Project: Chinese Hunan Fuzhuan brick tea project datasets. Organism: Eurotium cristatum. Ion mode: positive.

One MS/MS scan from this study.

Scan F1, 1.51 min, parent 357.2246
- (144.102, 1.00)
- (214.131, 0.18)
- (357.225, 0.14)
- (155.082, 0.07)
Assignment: Ion C15H29N6O4+, likely [M+H]+ of C15H28N6O4; structure open.
Ranked candidates for C15H28N6O4 [M+H]+: 10% CCOC(=O)C1CCCN1C(=O)C(CCCNC(=N)N)NC(=O)CN (in silico) | 90% something else
